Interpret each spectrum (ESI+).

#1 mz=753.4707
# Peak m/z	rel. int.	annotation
59.0498	0.05	C3H7O+
79.0544	0.04
81.0707	0.04	C6H9+
91.0548	0.05	C7H7+
92.9030	0.03
93.0704	0.11	C7H9+
93.1200	0.05
95.0859	0.08	C7H11+
105.0704	0.08	C8H9+
107.0860	0.09	C8H11+
109.1016	0.08	C8H13+
119.0859	0.17	C9H11+
121.1007	0.07	C9H13+
131.0858	0.04	C10H11+
133.1015	0.10	C10H13+
135.1167	0.06	C10H15+
143.0851	0.05	C11H11+
145.1013	0.14	C11H13+
147.1176	0.06	C11H15+
157.1018	0.07	C12H13+
159.1173	0.11	C12H15+
171.1166	0.04	C13H15+
173.1323	0.06	C13H17+
175.1473	0.04
183.1158	0.04
187.0579	1.00	C6H12NaO5+
197.1335	0.05	C15H17+
209.1333	0.05	C16H17+
239.9267	0.04
329.8602	0.04
391.4821	0.04
421.4497	0.03
483.3178	0.04
589.4032	0.27	C40H54NaO2+
753.4783	0.07	precursor
Call: Likely formula C46H66O7 ([M+Na]+, ion C46H66NaO7+). Likely class: Prenol lipids. (p = 0.71). It comes off at 12.5 min.
Possible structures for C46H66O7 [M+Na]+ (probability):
- Myxoxanthophyll, CC(C=CC=C(C)C=CC=C(C)C=CC(OC1OC(C)C(O)C(O)C1O)C(C)(C)O)=CC=CC=C(C)C=CC=C(C)C=CC1=C(C)CC(O)CC1(C)C 0.16
- not listed 0.84

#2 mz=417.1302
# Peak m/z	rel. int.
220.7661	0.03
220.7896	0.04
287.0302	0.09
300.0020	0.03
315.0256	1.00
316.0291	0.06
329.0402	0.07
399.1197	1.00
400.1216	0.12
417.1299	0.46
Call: Mass differences fit H2O to 399.1197. Formula candidates: C20H21N2O8+, score 0.53. Top candidate: [M+H]+ of C20H20N2O8. Assuming C20H21N2O8+: assigned ions: 399.1197 C20H19N2O7+, 287.0302 C13H7N2O6+. It comes off at 12.5 min.

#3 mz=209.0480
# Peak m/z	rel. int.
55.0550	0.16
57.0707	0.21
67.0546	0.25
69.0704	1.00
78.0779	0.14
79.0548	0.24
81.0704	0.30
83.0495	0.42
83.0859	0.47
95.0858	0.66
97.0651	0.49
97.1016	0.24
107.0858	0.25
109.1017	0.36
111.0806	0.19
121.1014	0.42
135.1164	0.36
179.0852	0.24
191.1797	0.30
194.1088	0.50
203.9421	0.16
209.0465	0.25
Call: By mass alone: 111.0806 C7H11O+, 97.0651 C6H9O+, 83.0859 C6H11+, 83.0495 C5H7O+, 81.0704 C6H9+, 79.0548 C6H7+, 69.0704 C5H9+, 67.0546 C5H7+. It comes off at 12.6 min.

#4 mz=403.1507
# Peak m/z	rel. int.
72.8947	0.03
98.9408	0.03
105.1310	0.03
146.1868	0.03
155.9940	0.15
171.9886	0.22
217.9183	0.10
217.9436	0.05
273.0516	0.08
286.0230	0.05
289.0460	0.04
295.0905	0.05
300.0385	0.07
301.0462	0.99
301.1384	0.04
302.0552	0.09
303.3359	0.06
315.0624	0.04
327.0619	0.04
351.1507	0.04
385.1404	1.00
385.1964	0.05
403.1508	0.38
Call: Mass differences fit H2O to 385.1404. Formula candidates: C20H23N2O7+, score 0.60. Top candidate: [M+H]+ of C20H22N2O7. Assuming C20H23N2O7+: assigned ions: 385.1404 C20H21N2O6+, 315.0624 C15H11N2O6+, 301.0462 C14H9N2O6+, 273.0516 C13H9N2O5+. It comes off at 12.6 min.

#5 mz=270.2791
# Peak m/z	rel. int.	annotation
57.0706	0.11	C4H9+
69.0705	0.03	C5H9+
71.0860	0.05	C5H11+
74.0605	0.04	C3H8NO+
83.0857	0.03	C6H11+
85.1015	0.02	C6H13+
88.0761	0.14	C4H10NO+
95.0855	0.02	C7H11+
100.0763	0.02	C5H10NO+
102.0916	0.08	C5H12NO+
116.1075	0.03	C6H14NO+
270.2789	1.00	precursor
Call: [M+H]+ of C17H35NO; a weak lead is Heptadecanamide, CCCCCCCCCCCCCCCCC(N)=O or something close to it. Likely class: Fatty Acyls. (p = 0.59). It comes off at 12.8 min.
Possible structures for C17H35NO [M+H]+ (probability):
- Heptadecanamide, CCCCCCCCCCCCCCCCC(N)=O 0.59
- not listed 0.41

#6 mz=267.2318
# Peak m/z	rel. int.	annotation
55.0549	0.25	C4H7+
57.0705	0.27	C4H9+
67.0548	0.38	C5H7+
69.0705	0.83	C5H9+
71.0861	0.08	C5H11+
81.0704	0.69	C6H9+
83.0497	0.12	C5H7O+
83.0860	0.61	C6H11+
91.0547	0.18	C7H7+
93.0702	0.21	C7H9+
95.0860	0.81	C7H11+
97.0655	0.13	C6H9O+
97.1016	0.46	C7H13+
105.0703	0.15	C8H9+
107.0858	0.28	C8H11+
109.1018	0.49	C8H13+
111.1171	0.21	C8H15+
113.0969	0.08	C7H13O+
119.0856	0.27	C9H11+
121.1014	0.41	C9H13+
123.1172	0.27	C9H15+
125.0967	0.09	C8H13O+
133.1015	0.45	C10H13+
135.1170	0.46	C10H15+
137.1328	0.23	C10H17+
139.1119	0.09	C9H15O+
147.1169	0.31
149.1329	0.13	C11H17+
151.1120	0.12	C10H15O+
151.1482	0.15	C11H19+
161.1322	0.26
175.1479	0.20
191.1794	0.11	C14H23+ (C3H8O2 lost)
193.1956	0.20	C14H25+ (C3H6O2 lost)
217.1951	1.00	C16H25+ (CH6O2 lost)
235.2051	0.49
Call: The ion is C17H31O2+. (p = 1.00). It comes off at 12.9 min.

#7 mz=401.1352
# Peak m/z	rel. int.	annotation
57.0706	0.06	C4H9+
141.9780	0.04	C5H4NS2+
169.9733	0.13	C6H4NOS2+
213.2387	0.02
219.9597	0.02
303.0264	0.13	C14H11N2O2S2+ (C7H14 lost)
315.0258	0.04	C15H11N2O2S2+ (C6H14 lost)
401.1351	1.00	precursor
Call: Likely formula C21H24N2O2S2 ([M+H]+, ion C21H25N2O2S2+). (p = 0.72). It comes off at 12.9 min.
Possible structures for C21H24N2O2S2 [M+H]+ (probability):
- C=CCN1C(=O)C(=C2C(=O)N(CCCCCCC)c3ccccc32)SC1=S 0.42
- not listed 0.58

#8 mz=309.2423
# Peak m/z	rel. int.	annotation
55.0549	0.46	C4H7+
57.0342	0.35	C3H5O+
57.0707	0.09	C4H9+
67.0549	0.91	C5H7+
69.0705	0.67	C5H9+
71.0498	0.05	C4H7O+
79.0547	0.25	C6H7+
81.0704	1.00	C6H9+
83.0861	0.35	C6H11+
85.0656	0.05	C5H9O+
91.0548	0.20	C7H7+
93.0704	0.33	C7H9+
95.0860	0.94	C7H11+
97.0653	0.10	C6H9O+
97.1017	0.14	C7H13+
99.0807	0.05	C6H11O+
105.0700	0.12	C8H9+
107.0859	0.15	C8H11+
109.1016	0.52	C8H13+
111.0809	0.04
119.0855	0.14	C9H11+
121.1015	0.16	C9H13+
123.1172	0.22	C9H15+
133.1013	0.16	C10H13+
135.1170	0.16	C10H15+
137.0961	0.05	C9H13O+
137.1329	0.06	C10H17+
147.1168	0.13	C11H15+
149.1322	0.03
161.1326	0.09	C12H17+
175.1484	0.06	C13H19+
217.1952	0.08	C16H25+ (C3H8O3 lost)
235.2056	0.08	C16H27O+ (C3H6O2 lost)
309.2425	0.38	precursor
Call: A weak lead: MG 16:2, C19H34O4, [M+H-H2O]+. (p = 0.58). It comes off at 13.0 min.

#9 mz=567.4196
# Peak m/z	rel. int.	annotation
55.0548	0.11	C4H7+
67.0547	0.12	C5H7+
69.0703	0.12	C5H9+
79.0546	0.11	C6H7+
81.0704	0.27	C6H9+
88.0763	0.08
91.0546	0.10	C7H7+
93.0703	0.38	C7H9+
95.0860	0.31	C7H11+
105.0704	0.37	C8H9+
107.0859	0.46	C8H11+
109.1015	0.30	C8H13+
119.0858	0.55	C9H11+
121.1012	0.37	C9H13+
123.1169	0.18	C9H15+
131.0857	0.18	C10H11+
133.1012	0.42	C10H13+
135.1166	0.18	C10H15+
143.0852	0.14	C11H11+
145.1011	0.32	C11H13+
147.1164	0.22	C11H15+
157.1011	0.31	C12H13+
159.1165	0.24	C12H15+
161.1319	0.09
169.1011	0.14	C13H13+
171.1166	0.26	C13H15+
173.1321	0.15	C13H17+
175.1485	0.12	C13H19+
183.1169	0.11	C14H15+
185.1324	0.15	C14H17+
197.1319	0.15
199.1484	0.08	C15H19+
209.1324	0.09	C16H17+
211.1476	0.09
284.2947	1.00
567.4221	0.09	precursor
Call: The ion is C40H55O2+. Likely class: Prenol lipids. (p = 0.99). It comes off at 13.0 min.

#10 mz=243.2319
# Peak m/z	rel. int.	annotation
55.0524	0.04
55.0548	0.21	C4H7+
56.9371	0.04
57.0706	1.00	C4H9+
59.0498	0.10	C3H7O+
59.9702	0.04
67.0549	0.11	C5H7+
69.0705	0.34	C5H9+
71.0498	0.09	C4H7O+
71.0861	0.51	C5H11+
73.0653	0.08	C4H9O+
74.9815	0.04
81.0703	0.08	C6H9+
83.0862	0.28	C6H11+
85.1016	0.25	C6H13+
89.0604	0.10
95.0858	0.10	C7H11+
97.0649	0.06	C6H9O+
97.1017	0.15	C7H13+
103.0757	0.60	C5H11O2+
109.1014	0.07	C8H13+
111.0802	0.04	C7H11O+
111.1172	0.07	C8H15+
117.0912	0.35	C6H13O2+
121.1014	0.06	C9H13+
122.0774	0.04
125.0961	0.04	C8H13O+
130.9673	0.04
131.1069	0.09	C7H15O2+
135.1168	0.09
243.2319	0.80	precursor
Call: Likely formula C15H30O2 ([M+H]+, ion C15H31O2+). Likely class: Fatty Acyls. (p = 0.97). It comes off at 13.2 min.
Possible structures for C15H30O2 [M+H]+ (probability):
- Pentadecanoic acid, CCCCCCCCCCCCCCC(=O)O 0.12
- Methyl tetradecanoate, CCCCCCCCCCCCCC(=O)OC 0.04
- not listed 0.84

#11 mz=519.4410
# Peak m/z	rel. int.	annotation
52.0315	0.05
55.0549	0.16	C4H7+
55.9006	0.07
57.0705	0.69	C4H9+
67.0549	0.61	C5H7+
69.0704	0.28	C5H9+
71.0862	0.55	C5H11+
79.0547	0.09	C6H7+
81.0704	0.79	C6H9+
83.0860	0.20	C6H11+
85.0655	0.08	C5H9O+
85.1016	0.25	C6H13+
93.0705	0.14	C7H9+
95.0860	1.00	C7H11+
97.1013	0.16	C7H13+
107.0856	0.07	C8H11+
109.1013	0.54	C8H13+
111.1171	0.09	C8H15+
119.0851	0.08	C9H11+
121.1010	0.16	C9H13+
123.1173	0.29	C9H15+
130.9611	0.07
135.1165	0.18	C10H15+
137.1320	0.08	C10H17+
147.1164	0.08	C11H15+
153.1263	0.06
161.1326	0.07	C12H17+
167.0557	0.09
211.2047	0.11
235.2047	0.14
277.1715	0.07
285.2422	0.07
299.0603	0.12
305.2477	0.06	C20H33O2+
519.4372	0.23	precursor
Call: Tentative composition C33H59O4+. Likely class: Glycerolipids. (p = 0.76). It comes off at 13.4 min.

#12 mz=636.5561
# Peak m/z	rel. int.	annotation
57.0707	0.17	C4H9+
74.0971	1.00	C4H12N+
89.8771	0.04
102.9318	0.04
217.2184	0.18
217.2451	0.06
303.3116	0.05
303.3438	0.06
373.3209	0.05
Call: Tentative composition C39H74NO5+. (p = 0.57). It comes off at 13.5 min.

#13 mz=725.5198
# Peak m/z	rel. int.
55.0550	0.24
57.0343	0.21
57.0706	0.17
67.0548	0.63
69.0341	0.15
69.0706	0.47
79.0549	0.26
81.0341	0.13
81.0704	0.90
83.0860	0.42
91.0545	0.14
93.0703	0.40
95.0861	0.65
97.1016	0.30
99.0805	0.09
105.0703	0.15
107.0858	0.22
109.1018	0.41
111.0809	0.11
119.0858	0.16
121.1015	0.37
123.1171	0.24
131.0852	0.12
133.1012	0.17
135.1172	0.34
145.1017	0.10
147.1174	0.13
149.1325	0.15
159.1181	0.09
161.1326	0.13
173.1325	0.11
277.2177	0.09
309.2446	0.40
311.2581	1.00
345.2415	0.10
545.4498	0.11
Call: By mass alone: 161.1326 C12H17+, 149.1325 C11H17+, 147.1174 C11H15+, 145.1017 C11H13+, 135.1172 C10H15+, 133.1012 C10H13+, 123.1171 C9H15+, 121.1015 C9H13+, 119.0858 C9H11+, 111.0809 C7H11O+, 109.1018 C8H13+, 107.0858 C8H11+, 105.0703 C8H9+, 99.0805 C6H11O+, 97.1016 C7H13+, 95.0861 C7H11+, 93.0703 C7H9+, 91.0545 C7H7+, 83.0860 C6H11+, 81.0704 C6H9+, 81.0341 C5H5O+, 79.0549 C6H7+, 69.0706 C5H9+, 69.0341 C4H5O+, 67.0548 C5H7+. It comes off at 13.5 min.

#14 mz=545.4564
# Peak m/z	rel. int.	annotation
55.0549	0.22	C4H7+
57.0706	0.14	C4H9+
67.0549	0.68	C5H7+
69.0705	0.43	C5H9+
71.0861	0.07	C5H11+
79.0548	0.21	C6H7+
81.0704	0.95	C6H9+
83.0861	0.35	C6H11+
91.0547	0.09	C7H7+
93.0703	0.29	C7H9+
95.0860	1.00	C7H11+
97.0652	0.07	C6H9O+
97.1016	0.23	C7H13+
105.0703	0.10	C8H9+
107.0859	0.24	C8H11+
109.1015	0.57	C8H13+
111.1171	0.07	C8H15+
119.0858	0.13	C9H11+
121.1014	0.33	C9H13+
123.1170	0.28	C9H15+
133.1013	0.14	C10H13+
135.1169	0.27	C10H15+
137.1326	0.12	C10H17+
145.1011	0.06	C11H13+
147.1168	0.12	C11H15+
149.1326	0.12	C11H17+
151.1482	0.05	C11H19+
159.1167	0.05	C12H15+
161.1325	0.10	C12H17+
163.1483	0.06	C12H19+
175.1481	0.07	C13H19+
217.1949	0.07	C16H25+
235.2056	0.08	C16H27O+
471.4201	0.12	C32H55O2+ (C3H6O2 lost)
489.4300	0.13
545.4563	0.52	precursor
Call: Tentative composition C35H61O4+. (p = 0.70). It comes off at 13.6 min.

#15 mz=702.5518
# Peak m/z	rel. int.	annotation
252.2675	0.13
259.3152	0.04
264.2686	1.00	C18H34N+
278.7461	0.05
282.2800	0.07	C18H36NO+
380.7429	0.04
485.9288	0.04
Call: Tentative composition C39H76NO9+. Likely class: Sphingolipids. (p = 0.83). It comes off at 13.7 min.

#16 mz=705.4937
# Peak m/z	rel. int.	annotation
55.0549	0.22	C4H7+
67.0549	0.95	C5H7+
69.0343	0.32	C4H5O+
69.0704	0.33	C5H9+
71.0496	0.10	C4H7O+
79.0548	0.37	C6H7+
81.0339	0.11	C5H5O+
81.0704	1.00	C6H9+
83.0495	0.10	C5H7O+
83.0860	0.25	C6H11+
85.0653	0.10	C5H9O+
91.0545	0.20	C7H7+
93.0703	0.45	C7H9+
95.0859	1.00	C7H11+
97.0286	0.14	C5H5O2+
97.0654	0.10	C6H9O+
97.1015	0.17	C7H13+
99.0444	0.10	C5H7O2+
105.0700	0.22	C8H9+
107.0858	0.23	C8H11+
109.1016	0.47	C8H13+
117.0705	0.10	C9H9+
119.0857	0.22	C9H11+
121.1014	0.31	C9H13+
123.1170	0.25	C9H15+
131.0857	0.12	C10H11+
133.1015	0.34	C10H13+
135.1167	0.26	C10H15+
147.1169	0.26	C11H15+
149.1329	0.19	C11H17+
161.1326	0.22	C12H17+
163.1127	0.10	C11H15O+
173.1319	0.14
275.2014	0.12	C18H27O2+
309.2417	0.43
343.2254	0.13
Call: Tentative composition C41H69O9+. (p = 0.52). It comes off at 13.8 min.

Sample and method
Species: Stanieria cyanosphaera SAG 33.87
Instrument: Q Exactive HF
Extract: 80% methanol
Material: cell pellet
Setting: shaking flask culture
Data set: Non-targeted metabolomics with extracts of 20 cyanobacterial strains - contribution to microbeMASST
